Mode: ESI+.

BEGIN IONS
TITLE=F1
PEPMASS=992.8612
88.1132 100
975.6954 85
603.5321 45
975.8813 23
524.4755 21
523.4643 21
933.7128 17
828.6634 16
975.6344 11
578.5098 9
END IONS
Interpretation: Best ion formula, uncertain: C64H114NO6+. RT 619 s.

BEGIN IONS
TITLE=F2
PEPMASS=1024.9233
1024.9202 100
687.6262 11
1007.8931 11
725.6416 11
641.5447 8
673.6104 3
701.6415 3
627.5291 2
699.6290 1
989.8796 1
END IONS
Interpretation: Best ion formula, uncertain: C66H122NO6+. RT 675 s.

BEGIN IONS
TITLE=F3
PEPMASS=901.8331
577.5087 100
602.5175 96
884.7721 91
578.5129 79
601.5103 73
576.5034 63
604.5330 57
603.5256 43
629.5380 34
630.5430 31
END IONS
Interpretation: Best ion formula, uncertain: C57H109N2O5+. Another ion of the same compound would help confirm this. RT 618 s.

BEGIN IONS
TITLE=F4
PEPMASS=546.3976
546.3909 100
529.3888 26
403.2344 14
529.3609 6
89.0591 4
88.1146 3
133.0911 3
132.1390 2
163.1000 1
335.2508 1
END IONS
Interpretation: Low-mass fragments fit 132.1390 C7H18NO+, 89.0591 C4H9O2+. No formula scored well. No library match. RT 707 s.

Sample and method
Organism or sample type: Homo sapiens
Study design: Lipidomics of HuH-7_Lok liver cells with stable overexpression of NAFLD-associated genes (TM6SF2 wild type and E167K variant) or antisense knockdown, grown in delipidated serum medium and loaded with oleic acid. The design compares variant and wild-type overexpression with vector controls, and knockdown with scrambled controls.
Treatment: BSA-oleic acid
Medium: delipidated serum DMEM
Method: positive mode QTOF
Time: 24 hours
Dose: 200 uM
Genotype: scrambled control
Material: cells
Strain: HuH-7_Lok
Project: Metabolomics Workbench ST000680 - GNPS - Functional genomics study on Non Alcoholic fatty liver disease (NAFLD) - part III
MassIVE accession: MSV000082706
